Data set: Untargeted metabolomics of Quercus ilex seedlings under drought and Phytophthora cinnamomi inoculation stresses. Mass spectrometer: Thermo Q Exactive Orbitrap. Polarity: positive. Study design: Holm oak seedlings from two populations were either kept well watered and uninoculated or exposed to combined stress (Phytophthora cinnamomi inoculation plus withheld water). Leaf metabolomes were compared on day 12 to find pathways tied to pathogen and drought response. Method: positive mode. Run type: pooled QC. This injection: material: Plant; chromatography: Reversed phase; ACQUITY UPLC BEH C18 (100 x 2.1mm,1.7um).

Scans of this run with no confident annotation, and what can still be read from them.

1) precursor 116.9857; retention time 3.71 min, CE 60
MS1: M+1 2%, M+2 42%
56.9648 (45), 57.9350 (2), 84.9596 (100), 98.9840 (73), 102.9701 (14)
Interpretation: Reads as inorganic or metal-containing ion. Confidence 0.80.

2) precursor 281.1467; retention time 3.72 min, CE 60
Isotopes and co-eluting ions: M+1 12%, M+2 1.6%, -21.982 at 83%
55.0544 (1, C4H7+), 63.0442 (1, C2H7O2+), 88.0389 (2, C3H6NO2+), 88.0755 (5, C4H10NO+), 91.0540 (2, C7H7+), 103.0544 (3, C8H7+), 107.1248 (1), 120.0806 (7, C8H10N+), 130.0644 (1, C9H8N+), 153.0998 (10, C6H14N2NaO+), 166.0865 (1, C9H12NO2+), 281.1470 (100, C12H22N2NaO4+ (precursor))
Interpretation: Likely formula C12H22N2O4 ([M+Na]+, ion C12H22N2NaO4+). Another ion of the same compound would help confirm this. Confidence 0.81.

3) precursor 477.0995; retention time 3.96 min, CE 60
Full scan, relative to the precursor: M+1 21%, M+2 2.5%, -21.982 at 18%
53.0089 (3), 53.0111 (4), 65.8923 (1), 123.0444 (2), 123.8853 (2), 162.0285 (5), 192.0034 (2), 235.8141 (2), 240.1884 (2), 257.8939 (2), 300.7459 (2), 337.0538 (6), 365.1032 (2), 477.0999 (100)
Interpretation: Small ions: 123.0444 C7H7O2+. Tentative formulas, best first: C14H23N4NaO11P+ 0.14.

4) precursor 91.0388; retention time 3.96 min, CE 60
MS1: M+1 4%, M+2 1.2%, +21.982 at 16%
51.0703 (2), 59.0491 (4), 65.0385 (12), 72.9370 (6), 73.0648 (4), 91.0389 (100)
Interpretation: Likely formula C3H6O3 ([M+H]+, ion C3H7O3+).

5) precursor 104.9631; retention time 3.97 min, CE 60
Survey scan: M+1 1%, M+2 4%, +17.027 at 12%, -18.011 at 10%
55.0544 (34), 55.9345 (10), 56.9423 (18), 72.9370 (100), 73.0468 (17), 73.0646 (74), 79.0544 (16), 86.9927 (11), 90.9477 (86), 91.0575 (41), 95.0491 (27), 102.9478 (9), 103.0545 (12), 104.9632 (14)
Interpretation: Probably not a sample metabolite as such: iron adduct ion, FeCH5O2+. Confidence 0.97.

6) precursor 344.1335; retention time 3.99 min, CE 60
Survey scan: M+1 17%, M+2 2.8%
69.0334 (14, C4H5O+), 78.0337 (53, C5H4N+), 80.0493 (13, C5H6N+), 81.0334 (19, C5H5O+), 85.0283 (26, C4H5O2+), 91.0541 (25, C7H7+), 96.0442 (18, C5H6NO+), 106.0286 (73, C6H4NO+), 109.0283 (12, C6H5O2+), 119.0490 (31, C8H7O+), 124.0392 (100, C6H6NO2+), 147.0439 (67, C9H7O2+), 165.0546 (21, C9H9O3+), 250.0707 (14, C12H12NO5+)
Interpretation: Ion formula C15H22NO8+; adduct and structure open. A better scan would help confirm this. Confidence 0.97.

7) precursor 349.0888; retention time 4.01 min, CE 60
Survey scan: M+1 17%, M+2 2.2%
81.0699 (2, C6H9+), 94.9978 (2, CH3O5+), 110.0599 (2), 144.8734 (2), 151.0386 (4, C8H7O3+), 174.9844 (2, C3H4NaO7+), 185.0415 (4, C6H10NaO5+), 187.0364 (5, C9H8NaO3+), 187.0857 (2), 199.9119 (2), 281.7430 (2), 303.8873 (2), 331.1866 (2), 349.0888 (100, C15H18NaO8+ (precursor))
Interpretation: Tentative composition C15H18NaO8+. Confidence 0.65.

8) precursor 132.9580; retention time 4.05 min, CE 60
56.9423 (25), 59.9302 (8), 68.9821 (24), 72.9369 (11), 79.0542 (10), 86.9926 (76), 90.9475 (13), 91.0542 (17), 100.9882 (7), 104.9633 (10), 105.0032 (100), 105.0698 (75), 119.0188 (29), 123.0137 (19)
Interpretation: Reads as inorganic or metal-containing ion. A better scan would help confirm this. Confidence 0.78. The spectrum may be mixed.

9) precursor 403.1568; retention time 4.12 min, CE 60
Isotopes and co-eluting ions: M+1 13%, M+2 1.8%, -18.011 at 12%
100.7885 (2), 271.1150 (4, C11H20NaO6+), 403.1573 (100, C16H28NaO10+ (precursor))
Interpretation: Tentatively C=C(C)CCOC1OC(COC2OCC(O)C(O)C2O)C(O)C(O)C1O or a related isomer (C16H28O10, [M+Na]+). Another ion of the same compound would help confirm this. Confidence 0.52.

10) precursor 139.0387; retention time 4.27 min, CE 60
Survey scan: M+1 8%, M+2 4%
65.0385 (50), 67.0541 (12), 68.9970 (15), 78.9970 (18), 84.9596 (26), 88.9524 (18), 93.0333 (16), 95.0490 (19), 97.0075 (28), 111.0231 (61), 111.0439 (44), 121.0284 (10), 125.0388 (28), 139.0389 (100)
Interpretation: Tentative composition C7H7O3+. Possibly formed in the source.

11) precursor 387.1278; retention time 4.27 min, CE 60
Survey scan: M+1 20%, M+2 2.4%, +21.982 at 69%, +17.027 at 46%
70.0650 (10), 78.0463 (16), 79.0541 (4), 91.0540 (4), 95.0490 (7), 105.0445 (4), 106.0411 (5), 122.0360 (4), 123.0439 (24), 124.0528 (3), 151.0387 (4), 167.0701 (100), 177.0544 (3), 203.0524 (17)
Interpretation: Small ions: 167.0701 C9H11O3+, 123.0439 C7H7O2+, 95.0490 C6H7O+, 70.0650 C4H8N+.

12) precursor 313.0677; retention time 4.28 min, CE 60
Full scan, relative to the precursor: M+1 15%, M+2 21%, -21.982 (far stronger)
61.0285 (19, C2H5O2+), 69.0336 (31, C4H5O+), 69.0700 (21, C5H9+), 81.0336 (25, C5H5O+), 85.0283 (100, C4H5O2+), 86.0317 (49), 91.0542 (21, C7H7+ benzyl/tropylium), 97.0285 (21, C5H5O2+), 98.0320 (12), 127.0391 (16, C6H7O3+), 128.0427 (17), 145.0498 (32, C6H9O4+), 146.0535 (19), 313.0707 (22, C15H14NaO6+ (precursor))
Interpretation: [M+Na]+ of C15H14O6, probably epicatechin, Oc1cc(O)c2c(c1)OC(c1ccc(O)c(O)c1)C(O)C2. Another ion of the same compound would help confirm this. Confidence 0.78.

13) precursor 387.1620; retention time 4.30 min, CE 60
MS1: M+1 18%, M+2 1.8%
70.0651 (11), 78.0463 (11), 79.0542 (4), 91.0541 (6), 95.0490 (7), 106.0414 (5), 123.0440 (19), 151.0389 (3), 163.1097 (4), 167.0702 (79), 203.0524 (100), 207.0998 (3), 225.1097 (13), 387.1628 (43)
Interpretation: Neutral losses: C6H10O5 to 225.1097. Small ions: 167.0702 C9H11O3+, 123.0440 C7H7O2+, 95.0490 C6H7O+, 91.0541 C7H7+, 70.0651 C4H8N+.

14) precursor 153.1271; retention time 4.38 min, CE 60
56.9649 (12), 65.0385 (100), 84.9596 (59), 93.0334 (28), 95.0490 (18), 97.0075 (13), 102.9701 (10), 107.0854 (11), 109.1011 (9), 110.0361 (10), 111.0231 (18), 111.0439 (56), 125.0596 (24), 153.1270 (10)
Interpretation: Ion formula C10H17O+; adduct and structure open. Much of the strong signal is not assigned to this ion. The spectrum may be mixed.

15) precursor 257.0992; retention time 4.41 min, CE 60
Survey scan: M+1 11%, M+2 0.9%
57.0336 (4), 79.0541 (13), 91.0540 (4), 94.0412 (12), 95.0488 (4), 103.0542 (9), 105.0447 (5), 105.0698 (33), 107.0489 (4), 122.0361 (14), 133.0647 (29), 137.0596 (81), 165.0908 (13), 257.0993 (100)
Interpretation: Small ions: 105.0698 C8H9+, 105.0447 C6H5N2+, 103.0542 C8H7+, 95.0488 C6H7O+, 91.0540 C7H7+, 79.0541 C6H7+. Tentative formulas, best first: C10H18NaO6+ 0.34.

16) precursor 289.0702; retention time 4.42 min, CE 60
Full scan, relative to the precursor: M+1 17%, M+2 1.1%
65.0385 (34, C5H5+), 79.0541 (34, C6H7+), 93.0698 (24, C7H9+), 95.0490 (23, C6H7O+), 107.0490 (100, C7H7O+), 111.0440 (29, C6H7O2+), 121.0284 (24, C7H5O2+), 123.0439 (41, C7H7O2+), 135.0438 (51, C8H7O2+), 139.0389 (31, C7H7O3+), 149.0232 (70, C8H5O3+), 153.0181 (74, C7H5O4+), 215.0699 (52, C13H11O3+), 243.0651 (30, C14H11O4+)
Interpretation: Likely formula C15H12O6 ([M+H]+, ion C15H13O6+). A better scan would help confirm this. Confidence 0.92.
Chance of each structure for C15H12O6 [M+H]+: 2-(3,4-dihydroxyphenyl)-2H-chromene-3,5,7-triol, OC1=Cc2c(O)cc(O)cc2OC1c1ccc(O)c(O)c1: 0.10; O=C1Oc2cc(O)cc(O)c2CC1c1ccc(O)cc1O: 0.03; 2-(2,6-dihydroxyphenyl)-5,7-dihydroxy-4H-chromen-3-one, O=C1Cc2c(O)cc(O)cc2OC1c1c(O)cccc1O: 0.03; other: 0.84

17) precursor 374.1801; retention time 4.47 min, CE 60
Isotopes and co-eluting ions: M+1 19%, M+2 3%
69.0334 (4), 85.0283 (10, C4H5O2+), 94.0412 (9), 97.0283 (3), 122.0361 (12, C7H6O2+•), 137.0596 (100, C8H9O2+)
Interpretation: Tentatively Zingerone I(2)-glucopyranoside, COc1cc(CCC(C)=O)ccc1OC1OC(CO)C(O)C(O)C1O or a related isomer (C17H24O8, [M+NH4]+). Likely class: Organooxygen compounds. Confidence 0.67.
Chance of each structure for C17H24O8 [M+NH4]+: Zingerone I(2)-glucopyranoside, COc1cc(CCC(C)=O)ccc1OC1OC(CO)C(O)C(O)C1O: 0.67; other: 0.33

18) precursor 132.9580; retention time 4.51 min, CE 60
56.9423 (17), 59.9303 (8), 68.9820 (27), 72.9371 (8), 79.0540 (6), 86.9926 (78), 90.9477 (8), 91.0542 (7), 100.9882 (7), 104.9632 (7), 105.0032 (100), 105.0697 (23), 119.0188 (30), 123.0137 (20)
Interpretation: Reads as inorganic or metal-containing ion. A better scan would help confirm this. Confidence 0.78. The spectrum may be mixed.

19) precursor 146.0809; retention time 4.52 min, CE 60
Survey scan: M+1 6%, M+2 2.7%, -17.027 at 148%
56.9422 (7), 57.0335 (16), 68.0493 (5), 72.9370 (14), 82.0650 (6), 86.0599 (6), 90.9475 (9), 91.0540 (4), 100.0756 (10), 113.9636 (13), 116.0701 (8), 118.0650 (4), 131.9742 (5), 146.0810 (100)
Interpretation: Tentative composition C6H12NO3+.

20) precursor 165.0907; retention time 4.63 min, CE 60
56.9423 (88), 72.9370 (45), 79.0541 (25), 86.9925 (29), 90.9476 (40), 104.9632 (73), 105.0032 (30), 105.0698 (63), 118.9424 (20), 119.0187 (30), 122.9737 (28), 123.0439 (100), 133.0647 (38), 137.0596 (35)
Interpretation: Ion formula C10H13O2+; adduct and structure open. Much of the strong signal is not assigned to this ion. The spectrum may be mixed.

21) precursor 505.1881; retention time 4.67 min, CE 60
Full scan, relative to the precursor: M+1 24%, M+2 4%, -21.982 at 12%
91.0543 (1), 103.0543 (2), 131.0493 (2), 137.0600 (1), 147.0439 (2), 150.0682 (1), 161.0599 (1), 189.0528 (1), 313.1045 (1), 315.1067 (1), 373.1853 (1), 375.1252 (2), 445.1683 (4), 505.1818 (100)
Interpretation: Neutral losses: C2H4O2 to 445.1683. Small ions: 137.0600 C8H9O2+, 103.0543 C8H7+, 91.0543 C7H7+.

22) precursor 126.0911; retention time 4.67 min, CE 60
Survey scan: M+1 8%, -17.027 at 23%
55.0543 (13, C4H7+), 56.9649 (9), 79.0542 (10, C6H7+), 81.0698 (25, C6H9+), 83.0854 (7, C6H11+), 84.9596 (30), 96.0442 (14, C5H6NO+), 97.0521 (23), 98.0599 (10, C5H8NO+), 98.0965 (8, C6H12N+), 102.9702 (4), 108.0808 (12, C7H10N+), 109.0648 (19, C7H9O+), 126.0913 (100, C7H12NO+ (precursor))
Interpretation: Likely formula C7H11NO ([M+H]+, ion C7H12NO+). Confidence 0.89.
Chance of each structure for C7H11NO [M+H]+: 4-propyl-1,2-dihydropyrrol-5-one, CCCC1=CCNC1=O: 0.17; 4-ethyl-3-methyl-1,2-dihydropyrrol-5-one, CCC1=C(C)CNC1=O: 0.06; 3-propyl-1,2-dihydropyrrol-5-one, CCCC1=CC(=O)NC1: 0.06; 3-ethyl-3,4-dihydro-1H-pyridin-2-one, CCC1CC=CNC1=O: 0.03; other: 0.68

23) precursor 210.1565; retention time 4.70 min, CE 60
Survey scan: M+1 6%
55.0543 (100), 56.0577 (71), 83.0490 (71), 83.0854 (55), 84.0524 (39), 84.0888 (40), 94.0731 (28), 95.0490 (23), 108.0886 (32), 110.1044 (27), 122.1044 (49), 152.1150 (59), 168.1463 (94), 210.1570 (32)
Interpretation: Ion formula C13H21O2+; adduct and structure open. The selected precursor is its M+1 isotope peak.

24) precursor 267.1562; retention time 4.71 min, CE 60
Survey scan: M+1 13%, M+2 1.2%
56.9649 (1), 69.0336 (1, C4H5O+), 79.0542 (2, C6H7+), 81.0334 (1, C5H5O+), 85.0284 (1, C4H5O2+), 91.0539 (1, C7H7+), 95.0491 (2, C6H7O+), 105.0334 (6, C7H5O+), 105.0448 (2), 105.0699 (1, C8H9+), 123.0440 (1, C7H7O2+), 133.0648 (1, C9H9O+), 161.0596 (1), 267.1565 (100, C13H24NaO4+ (precursor))
Interpretation: Tentative composition C13H24NaO4+. Confidence 0.66.

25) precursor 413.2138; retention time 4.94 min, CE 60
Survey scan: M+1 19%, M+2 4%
103.3027 (2), 203.0524 (2, C6H12NaO6+), 413.2143 (100, C19H34NaO8+ (precursor))
Interpretation: Likely formula C19H34O8 ([M+Na]+, ion C19H34NaO8+). Another ion of the same compound would help confirm this. Confidence 0.92.

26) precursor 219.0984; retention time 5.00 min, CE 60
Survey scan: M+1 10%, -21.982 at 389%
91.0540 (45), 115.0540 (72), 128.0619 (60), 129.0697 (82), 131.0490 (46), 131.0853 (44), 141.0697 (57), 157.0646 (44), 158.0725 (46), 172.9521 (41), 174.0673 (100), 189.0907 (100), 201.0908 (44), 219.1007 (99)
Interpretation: Small ions: 91.0540 C7H7+.

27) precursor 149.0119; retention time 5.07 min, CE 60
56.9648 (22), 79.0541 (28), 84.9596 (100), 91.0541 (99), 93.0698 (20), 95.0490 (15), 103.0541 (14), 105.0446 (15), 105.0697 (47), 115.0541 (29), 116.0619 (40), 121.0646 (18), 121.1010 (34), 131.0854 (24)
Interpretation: Probably not a sample metabolite as such: calcium adduct ion, CaC3H9O4+. A better scan would help confirm this. Confidence 0.94. The spectrum may be mixed.

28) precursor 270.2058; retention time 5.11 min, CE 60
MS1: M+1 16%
67.0544 (40, C5H7+), 77.0041 (28), 91.0544 (49, C7H7+), 95.0854 (100, C7H11+), 143.9671 (45), 151.1114 (40, C10H15O+), 151.1480 (34, C11H19+), 236.8750 (39)
Interpretation: Tentative composition C15H28NO3+. Confidence 0.86.

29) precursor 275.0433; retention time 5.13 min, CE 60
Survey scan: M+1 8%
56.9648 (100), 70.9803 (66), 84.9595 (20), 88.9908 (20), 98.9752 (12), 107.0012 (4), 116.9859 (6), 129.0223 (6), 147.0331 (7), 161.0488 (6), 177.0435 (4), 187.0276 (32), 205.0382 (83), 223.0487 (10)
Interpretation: Probably not a sample metabolite as such: calcium adduct ion, CaC9H15O7+. Confidence 0.89.
